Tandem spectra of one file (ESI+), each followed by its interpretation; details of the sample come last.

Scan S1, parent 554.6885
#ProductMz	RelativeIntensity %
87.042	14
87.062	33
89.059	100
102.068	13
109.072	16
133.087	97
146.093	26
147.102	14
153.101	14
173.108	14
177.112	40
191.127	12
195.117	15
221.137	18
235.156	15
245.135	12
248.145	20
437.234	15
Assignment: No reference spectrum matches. No confident formula. By mass alone: 147.102 C7H15O3+, 146.093 C5H12N3O2+. Observed at 4.5 min.

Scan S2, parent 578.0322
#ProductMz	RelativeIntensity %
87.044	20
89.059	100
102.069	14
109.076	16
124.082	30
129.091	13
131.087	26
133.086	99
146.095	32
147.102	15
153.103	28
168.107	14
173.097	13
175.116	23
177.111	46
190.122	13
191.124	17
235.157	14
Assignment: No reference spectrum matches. No confident formula. By mass alone: 153.103 C8H13N2O+, 147.102 C7H15O3+, 129.091 C7H13O2+, 109.076 C6H9N2+, 87.044 C4H7O2+. Observed at 4.5 min.

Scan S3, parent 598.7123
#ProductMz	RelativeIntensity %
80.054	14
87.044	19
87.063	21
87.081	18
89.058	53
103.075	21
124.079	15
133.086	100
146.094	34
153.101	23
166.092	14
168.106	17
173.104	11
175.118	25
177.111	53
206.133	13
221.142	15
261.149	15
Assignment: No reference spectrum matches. No confident formula. By mass alone: 103.075 C5H11O2+, 87.081 C5H11O+, 87.044 C4H7O2+. Observed at 4.5 min.

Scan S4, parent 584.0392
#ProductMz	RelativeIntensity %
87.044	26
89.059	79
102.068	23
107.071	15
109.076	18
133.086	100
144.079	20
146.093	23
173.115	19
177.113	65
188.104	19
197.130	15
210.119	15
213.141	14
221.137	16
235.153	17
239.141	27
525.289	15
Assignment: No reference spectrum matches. No confident formula. By mass alone: 146.093 C5H12N3O2+, 109.076 C6H9N2+, 107.071 C4H11O3+, 89.059 C4H9O2+, 87.044 C4H7O2+. Possible markers: 89.059 (polyethylene glycol unit). Observed at 4.5 min.

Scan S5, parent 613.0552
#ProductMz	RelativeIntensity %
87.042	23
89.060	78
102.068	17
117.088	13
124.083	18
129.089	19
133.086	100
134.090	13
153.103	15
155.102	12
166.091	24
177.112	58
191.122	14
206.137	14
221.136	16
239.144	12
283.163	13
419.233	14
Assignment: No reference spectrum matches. No confident formula. By mass alone: 153.103 C8H13N2O+, 89.060 C4H9O2+. Possible markers: 89.060 (polyethylene glycol unit). Observed at 4.5 min.

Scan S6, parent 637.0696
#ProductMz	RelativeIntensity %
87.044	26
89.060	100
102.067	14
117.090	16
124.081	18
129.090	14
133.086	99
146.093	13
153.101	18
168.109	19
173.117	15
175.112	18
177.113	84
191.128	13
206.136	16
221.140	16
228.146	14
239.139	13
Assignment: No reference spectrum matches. No confident formula. By mass alone: 146.093 C5H12N3O2+, 89.060 C4H9O2+, 87.044 C4H7O2+. Possible markers: 89.060 (polyethylene glycol unit). Observed at 4.5 min.

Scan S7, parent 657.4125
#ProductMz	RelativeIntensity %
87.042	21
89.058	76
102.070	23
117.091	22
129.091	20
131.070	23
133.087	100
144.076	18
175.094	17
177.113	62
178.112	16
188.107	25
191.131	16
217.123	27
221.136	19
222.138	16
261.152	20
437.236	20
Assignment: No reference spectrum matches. No confident formula. By mass alone: 131.070 C6H11O3+, 117.091 C6H13O2+. Observed at 4.5 min.

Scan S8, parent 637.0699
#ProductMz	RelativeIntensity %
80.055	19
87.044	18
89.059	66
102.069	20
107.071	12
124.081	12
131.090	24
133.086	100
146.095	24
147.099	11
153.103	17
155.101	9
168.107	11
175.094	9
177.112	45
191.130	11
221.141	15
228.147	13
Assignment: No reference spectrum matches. No confident formula. By mass alone: 107.071 C4H11O3+, 89.059 C4H9O2+, 87.044 C4H7O2+. Possible markers: 89.059 (polyethylene glycol unit). Observed at 4.5 min.

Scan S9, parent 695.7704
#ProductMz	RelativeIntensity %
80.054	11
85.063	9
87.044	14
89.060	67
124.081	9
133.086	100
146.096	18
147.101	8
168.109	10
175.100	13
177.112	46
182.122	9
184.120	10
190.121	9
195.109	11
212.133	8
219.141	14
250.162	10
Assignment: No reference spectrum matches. No confident formula. By mass alone: 146.096 C10H12N+, 89.060 C4H9O2+, 87.044 C4H7O2+. Possible markers: 89.060 (polyethylene glycol unit). Observed at 4.5 min.

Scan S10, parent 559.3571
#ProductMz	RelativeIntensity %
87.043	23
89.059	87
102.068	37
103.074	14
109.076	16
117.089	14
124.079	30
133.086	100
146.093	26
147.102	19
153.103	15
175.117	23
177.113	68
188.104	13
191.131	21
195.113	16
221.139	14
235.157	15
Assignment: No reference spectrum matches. No confident formula. By mass alone: 153.103 C8H13N2O+, 147.102 C7H15O3+, 109.076 C6H9N2+. Observed at 4.6 min.

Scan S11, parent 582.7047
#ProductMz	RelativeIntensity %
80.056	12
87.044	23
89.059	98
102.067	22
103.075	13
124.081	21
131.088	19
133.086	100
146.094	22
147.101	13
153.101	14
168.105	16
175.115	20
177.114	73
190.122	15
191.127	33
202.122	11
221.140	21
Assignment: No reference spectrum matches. No confident formula. By mass alone: 89.059 C4H9O2+, 87.044 C4H7O2+. Possible markers: 89.059 (polyethylene glycol unit). Observed at 4.6 min.

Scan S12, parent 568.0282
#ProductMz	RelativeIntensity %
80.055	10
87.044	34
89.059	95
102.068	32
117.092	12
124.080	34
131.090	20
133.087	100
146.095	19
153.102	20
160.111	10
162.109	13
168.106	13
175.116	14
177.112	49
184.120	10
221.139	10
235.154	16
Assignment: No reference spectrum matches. No confident formula. By mass alone: 117.092 C6H13O2+, 89.059 C4H9O2+, 87.044 C4H7O2+. Possible markers: 89.059 (polyethylene glycol unit). Observed at 4.6 min.

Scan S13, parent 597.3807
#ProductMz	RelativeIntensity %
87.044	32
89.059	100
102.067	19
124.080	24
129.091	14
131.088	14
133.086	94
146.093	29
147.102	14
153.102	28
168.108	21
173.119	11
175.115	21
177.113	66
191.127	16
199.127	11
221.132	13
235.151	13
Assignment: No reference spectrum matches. No confident formula. By mass alone: 147.102 C7H15O3+, 89.059 C4H9O2+, 87.044 C4H7O2+. Possible markers: 89.059 (polyethylene glycol unit). Observed at 4.6 min.

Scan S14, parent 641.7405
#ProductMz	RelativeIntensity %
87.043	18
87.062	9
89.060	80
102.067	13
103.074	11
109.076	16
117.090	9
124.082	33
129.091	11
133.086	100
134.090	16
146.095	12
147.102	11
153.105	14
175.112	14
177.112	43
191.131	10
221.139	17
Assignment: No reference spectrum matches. No confident formula. By mass alone: 147.102 C7H15O3+, 129.091 C7H13O2+, 109.076 C6H9N2+, 89.060 C4H9O2+. Possible markers: 89.060 (polyethylene glycol unit). Observed at 4.6 min.

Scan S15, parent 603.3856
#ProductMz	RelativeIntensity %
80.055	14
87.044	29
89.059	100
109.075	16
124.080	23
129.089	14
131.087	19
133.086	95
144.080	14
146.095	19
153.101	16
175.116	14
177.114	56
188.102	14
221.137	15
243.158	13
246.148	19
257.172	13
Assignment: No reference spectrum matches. No confident formula. By mass alone: 87.044 C4H7O2+. Observed at 4.6 min.

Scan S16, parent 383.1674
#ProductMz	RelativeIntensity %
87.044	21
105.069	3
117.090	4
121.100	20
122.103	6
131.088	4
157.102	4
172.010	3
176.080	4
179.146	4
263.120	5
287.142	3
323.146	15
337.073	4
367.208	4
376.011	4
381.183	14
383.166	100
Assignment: Tentative composition C17H28NaO8+. Observed at 4.6 min.

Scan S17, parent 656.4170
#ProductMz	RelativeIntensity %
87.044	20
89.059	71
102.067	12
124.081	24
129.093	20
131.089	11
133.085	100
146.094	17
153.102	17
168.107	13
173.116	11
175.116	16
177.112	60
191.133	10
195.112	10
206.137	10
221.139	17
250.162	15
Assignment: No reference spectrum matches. No confident formula. By mass alone: 89.059 C4H9O2+, 87.044 C4H7O2+. Possible markers: 89.059 (polyethylene glycol unit). Observed at 4.6 min.

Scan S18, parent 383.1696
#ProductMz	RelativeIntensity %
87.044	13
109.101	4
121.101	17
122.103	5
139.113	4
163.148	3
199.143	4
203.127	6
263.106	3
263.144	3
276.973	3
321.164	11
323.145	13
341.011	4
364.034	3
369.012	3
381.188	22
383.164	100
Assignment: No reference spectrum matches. No confident formula. By mass alone: 163.148 C12H19+, 121.101 C9H13+, 109.101 C8H13+, 87.044 C4H7O2+. Observed at 4.6 min.

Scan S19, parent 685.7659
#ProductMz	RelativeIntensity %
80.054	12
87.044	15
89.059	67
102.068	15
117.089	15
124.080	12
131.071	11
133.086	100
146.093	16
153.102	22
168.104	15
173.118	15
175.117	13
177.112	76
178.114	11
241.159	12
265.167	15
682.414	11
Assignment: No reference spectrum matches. No confident formula. By mass alone: 173.118 C9H17O3+, 153.102 C8H13N2O+, 131.071 C6H11O3+, 87.044 C4H7O2+. Observed at 4.6 min.

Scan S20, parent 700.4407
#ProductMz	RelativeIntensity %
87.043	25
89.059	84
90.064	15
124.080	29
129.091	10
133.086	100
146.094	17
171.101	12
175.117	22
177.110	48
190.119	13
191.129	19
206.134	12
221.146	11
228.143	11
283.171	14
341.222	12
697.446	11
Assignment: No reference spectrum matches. No confident formula. Observed at 4.6 min.

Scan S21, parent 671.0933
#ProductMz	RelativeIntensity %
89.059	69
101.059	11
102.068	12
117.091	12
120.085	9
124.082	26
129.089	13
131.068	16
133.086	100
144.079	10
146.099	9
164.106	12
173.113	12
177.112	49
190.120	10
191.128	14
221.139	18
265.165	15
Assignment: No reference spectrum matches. No confident formula. By mass alone: 117.091 C6H13O2+. Observed at 4.6 min.

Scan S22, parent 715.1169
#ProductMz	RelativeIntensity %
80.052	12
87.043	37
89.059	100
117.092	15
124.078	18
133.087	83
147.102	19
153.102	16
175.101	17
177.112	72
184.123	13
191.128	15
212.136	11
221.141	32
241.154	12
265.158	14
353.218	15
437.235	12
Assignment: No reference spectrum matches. No confident formula. By mass alone: 147.102 C7H15O3+, 117.092 C6H13O2+, 87.043 C4H7O2+. Observed at 4.7 min.

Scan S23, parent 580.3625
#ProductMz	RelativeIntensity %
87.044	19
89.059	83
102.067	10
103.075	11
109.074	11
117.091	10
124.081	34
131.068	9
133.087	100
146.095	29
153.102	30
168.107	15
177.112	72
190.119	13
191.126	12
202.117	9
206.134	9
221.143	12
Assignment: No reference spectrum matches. No confident formula. By mass alone: 89.059 C4H9O2+, 87.044 C4H7O2+. Possible markers: 89.059 (polyethylene glycol unit). Observed at 4.7 min.

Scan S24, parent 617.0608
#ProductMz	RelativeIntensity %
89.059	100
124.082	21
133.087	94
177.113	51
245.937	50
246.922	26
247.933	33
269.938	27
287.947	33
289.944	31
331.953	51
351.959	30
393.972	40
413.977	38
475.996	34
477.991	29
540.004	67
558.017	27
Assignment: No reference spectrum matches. No confident formula. By mass alone: 89.059 C4H9O2+. Possible markers: 89.059 (polyethylene glycol unit). Observed at 4.7 min.

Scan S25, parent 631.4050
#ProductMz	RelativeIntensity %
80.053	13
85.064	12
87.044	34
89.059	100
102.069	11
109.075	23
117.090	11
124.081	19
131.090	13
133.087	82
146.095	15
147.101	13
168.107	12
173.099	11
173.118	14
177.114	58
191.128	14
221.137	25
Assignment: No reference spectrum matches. No confident formula. By mass alone: 173.118 C9H17O3+, 89.059 C4H9O2+, 87.044 C4H7O2+. Possible markers: 89.059 (polyethylene glycol unit). Observed at 4.7 min.

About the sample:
Source: Homo sapiens
Acquired on: maXis impact HD
Extract: 90% ethanol-water
Method: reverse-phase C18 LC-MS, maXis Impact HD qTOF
Material: stool (fecal swab)
Dataset: American Gut Phase 1 - Metabolomics
